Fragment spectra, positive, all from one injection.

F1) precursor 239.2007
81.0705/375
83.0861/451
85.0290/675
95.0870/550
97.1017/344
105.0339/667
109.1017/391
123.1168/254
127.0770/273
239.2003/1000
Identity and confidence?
The ion is C15H27O2+. RT 5.4 min.

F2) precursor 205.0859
113.9639/179
115.9643/35
121.0286/31
131.9743/100
149.0233/1000 C8H5O3+ (loss of C4H8)
150.0267/104
Identity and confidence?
Ion formula probably C12H13O3+. The call may need more than this one scan. RT 5.5 min.
Ranked candidates for C12H14O4 [M+H-H2O]+: Monobutyl phthalate, CCCCOC(=O)c1ccccc1C(=O)O: 30%; something else: 70%

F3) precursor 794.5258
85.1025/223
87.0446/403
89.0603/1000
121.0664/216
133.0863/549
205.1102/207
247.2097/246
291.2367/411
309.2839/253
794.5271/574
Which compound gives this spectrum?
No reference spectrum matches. No confident formula. Low-mass fragments fit 133.0863 C6H13O3+, 89.0603 C4H9O2+, 87.0446 C4H7O2+. Possible markers: 133.0863 (polyethylene glycol unit), 89.0603 (polyethylene glycol unit). RT 5.6 min.

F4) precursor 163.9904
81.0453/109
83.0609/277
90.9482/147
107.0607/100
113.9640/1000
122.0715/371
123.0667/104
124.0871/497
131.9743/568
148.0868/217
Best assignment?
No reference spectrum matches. No confident formula. RT 5.6 min.

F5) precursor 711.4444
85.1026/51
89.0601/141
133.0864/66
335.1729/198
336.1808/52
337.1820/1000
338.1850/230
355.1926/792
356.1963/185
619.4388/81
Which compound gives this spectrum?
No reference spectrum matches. No confident formula. Low-mass fragments fit 133.0864 C6H13O3+, 89.0601 C4H9O2+. RT 5.7 min.

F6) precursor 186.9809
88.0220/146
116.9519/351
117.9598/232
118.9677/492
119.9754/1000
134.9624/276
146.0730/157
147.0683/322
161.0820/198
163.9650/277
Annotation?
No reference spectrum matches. No confident formula. RT 5.7 min.

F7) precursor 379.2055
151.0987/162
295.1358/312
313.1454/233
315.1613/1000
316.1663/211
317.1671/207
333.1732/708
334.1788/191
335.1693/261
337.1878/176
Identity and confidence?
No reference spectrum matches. No confident formula. RT 5.7 min.

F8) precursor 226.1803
81.0705/771 C6H9+
83.0862/350 C6H11+
95.0860/950 C7H11+
107.0859/461 C8H11+
109.1016/388 C8H13+
117.9800/688
161.9695/1000
163.9648/524
173.1325/694 C13H17+ (loss of 2 H2O + NH3)
226.1804/335 C13H24NO2+ (precursor)
What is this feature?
The ion is C13H24NO2+. A better scan would help confirm this. RT 5.8 min.

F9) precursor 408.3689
81.0192/533 CH5O4+
85.1018/172 C6H13+
89.0603/1000
94.0269/245
133.0860/398
195.1227/454 C8H19O5+
250.1777/391
266.1766/135
391.3420/361 C22H47O5+ (loss of NH3)
392.3541/118
Best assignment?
Tentatively 2-[2-[2-(2-tetradecoxyethoxy)ethoxy]ethoxy]ethanol, CCCCCCCCCCCCCCOCCOCCOCCOCCO or a related isomer (C22H46O5, [M+NH4]+). RT 5.8 min.
Ranked candidates for C22H46O5 [M+NH4]+: 2-[2-[2-(2-tetradecoxyethoxy)ethoxy]ethoxy]ethanol, CCCCCCCCCCCCCCOCCOCCOCCOCCO: 41%; something else: 59%

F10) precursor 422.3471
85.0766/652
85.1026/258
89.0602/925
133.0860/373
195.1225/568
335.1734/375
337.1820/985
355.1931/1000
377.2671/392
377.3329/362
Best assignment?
Ion formula probably C22H48NO6+. The call may need more than this one scan. Much of the strong signal is not assigned to this ion. RT 5.8 min.

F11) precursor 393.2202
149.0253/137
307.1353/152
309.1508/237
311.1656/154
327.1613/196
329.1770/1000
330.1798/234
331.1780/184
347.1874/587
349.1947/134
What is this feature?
Probably not a sample metabolite as such: calcium adduct ion, CaC15H37N4O3S+. RT 5.8 min.

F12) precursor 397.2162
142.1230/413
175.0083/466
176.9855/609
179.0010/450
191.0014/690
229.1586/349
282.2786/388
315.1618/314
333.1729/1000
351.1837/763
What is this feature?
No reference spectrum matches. No confident formula. Low-mass fragments fit 142.1230 C8H16NO+. RT 5.8 min.

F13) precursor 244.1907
81.0705/287 C6H9+
83.0863/291 C6H11+
97.1017/279 C7H13+
110.0728/239
161.0822/436
163.1481/465 C12H19+ (loss of CH7NO3)
181.1588/293 C12H21O+ (loss of CH5NO2)
202.1088/367
203.1093/255
226.1799/1000 C13H24NO2+ (loss of H2O)
Annotation?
Likely formula C13H25NO3 ([M+H]+, ion C13H26NO3+). RT 5.8 min.
Ranked candidates for C13H25NO3 [M+H]+: 13-amino-13-oxotridecanoic acid, NC(=O)CCCCCCCCCCCC(=O)O (in silico): 13%; 12-formamidododecanoic acid, O=CNCCCCCCCCCCCC(=O)O: 3%; something else: 84%

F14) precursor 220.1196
110.0715/750 C5H8N3+
111.9686/410
112.0873/1000 C5H10N3+
136.0868/461 C7H10N3+ (loss of C3H4N2O)
137.0839/639 C8H11NO+•
138.1025/532 C7H12N3+ (loss of C3H2N2O)
157.9738/471
178.1113/497
179.0925/708 C8H11N4O+ (loss of C2H3N)
220.1200/375 C10H14N5O+ (precursor)
Identity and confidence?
Ion formula probably C10H14N5O+. RT 6.0 min.

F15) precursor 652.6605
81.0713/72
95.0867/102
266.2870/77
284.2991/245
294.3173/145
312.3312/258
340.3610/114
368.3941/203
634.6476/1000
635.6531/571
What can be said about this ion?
The ion is C42H86NO3+. RT 6.2 min.

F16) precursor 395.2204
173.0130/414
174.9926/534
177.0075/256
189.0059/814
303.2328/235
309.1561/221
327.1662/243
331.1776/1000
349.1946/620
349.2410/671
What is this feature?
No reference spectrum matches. No confident formula. RT 6.3 min.

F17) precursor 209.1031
86.0615/66
97.0764/70 C5H9N2+
98.0727/61
110.0716/99 C5H8N3+ (loss of C4H5NO2)
117.9600/69
122.0714/118 C6H8N3+ (loss of C3H5NO2)
124.0871/77 C6H10N3+ (loss of C3H3NO2)
150.0662/250 C7H8N3O+ (loss of C2H5NO)
163.1001/90
168.0767/1000 C7H10N3O2+ (loss of C2H3N)
Annotation?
Ion formula probably C9H13N4O2+. RT 6.6 min.

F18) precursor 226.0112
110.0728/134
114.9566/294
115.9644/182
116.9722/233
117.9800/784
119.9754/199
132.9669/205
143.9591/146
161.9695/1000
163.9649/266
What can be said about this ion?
Reads as inorganic or metal-containing ion. RT 6.7 min.

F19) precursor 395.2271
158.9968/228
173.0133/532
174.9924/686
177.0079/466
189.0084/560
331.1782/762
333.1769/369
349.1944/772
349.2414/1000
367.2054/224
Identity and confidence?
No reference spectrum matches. No confident formula. RT 6.8 min.

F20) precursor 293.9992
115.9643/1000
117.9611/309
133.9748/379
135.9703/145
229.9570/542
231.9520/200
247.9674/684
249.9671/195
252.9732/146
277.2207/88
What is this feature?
Reads as inorganic or metal-containing ion. RT 7.0 min.

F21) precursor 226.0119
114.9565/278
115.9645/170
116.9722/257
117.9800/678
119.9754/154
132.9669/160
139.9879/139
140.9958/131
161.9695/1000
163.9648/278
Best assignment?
Reads as inorganic or metal-containing ion. RT 7.1 min.

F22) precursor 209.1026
97.0764/98 C5H9N2+
110.0716/142 C5H8N3+ (loss of C4H5NO2)
111.0919/95 C6H11N2+ (loss of C3H2N2O2)
117.9597/169
122.0729/180
124.0869/130 C6H10N3+ (loss of C3H3NO2)
150.0662/411 C7H8N3O+ (loss of C2H5NO)
150.1024/100 C8H12N3+ (loss of CHNO2)
163.0978/155 C8H11N4+ (loss of CH2O2)
168.0766/1000 C7H10N3O2+ (loss of C2H3N)
Which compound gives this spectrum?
Ion formula probably C9H13N4O2+. RT 7.3 min.

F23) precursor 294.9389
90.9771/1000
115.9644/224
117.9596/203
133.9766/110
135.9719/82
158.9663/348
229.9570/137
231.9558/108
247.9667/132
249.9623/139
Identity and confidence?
Reads as inorganic or metal-containing ion. RT 7.4 min.

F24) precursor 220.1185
110.0716/607 C5H8N3+
111.0920/451 C6H11N2+
112.0872/1000 C5H10N3+
136.0869/419 C7H10N3+ (loss of C3H4N2O)
137.0820/635 C6H9N4+ (loss of C4H5NO)
138.1024/400 C7H12N3+ (loss of C3H2N2O)
162.1024/279 C9H12N3+ (loss of CH2N2O)
163.0999/290
178.1090/410 C8H12N5+ (loss of C2H2O)
179.0925/604 C8H11N4O+ (loss of C2H3N)
Best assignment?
Ion formula probably C10H14N5O+. RT 7.5 min.

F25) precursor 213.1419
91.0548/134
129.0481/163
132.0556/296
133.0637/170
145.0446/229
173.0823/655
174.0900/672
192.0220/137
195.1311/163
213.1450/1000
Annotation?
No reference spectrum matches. No confident formula. Losses from the precursor: H2O to 195.1311. RT 7.7 min.

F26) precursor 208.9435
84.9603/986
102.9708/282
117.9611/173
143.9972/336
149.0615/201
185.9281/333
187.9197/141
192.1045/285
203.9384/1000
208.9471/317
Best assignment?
Reads as inorganic or metal-containing ion. RT 8.0 min.

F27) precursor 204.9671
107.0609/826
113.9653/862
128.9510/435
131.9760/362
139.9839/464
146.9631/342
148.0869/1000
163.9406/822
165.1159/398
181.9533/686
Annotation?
Reads as inorganic or metal-containing ion. RT 8.1 min.

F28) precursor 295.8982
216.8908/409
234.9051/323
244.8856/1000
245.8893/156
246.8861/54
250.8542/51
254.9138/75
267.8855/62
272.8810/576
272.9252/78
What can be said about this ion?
Reads as inorganic or metal-containing ion. RT 8.5 min.

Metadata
Acquired on: Q Exactive
Run type: blank
Project: MS Human Habitat Group 4
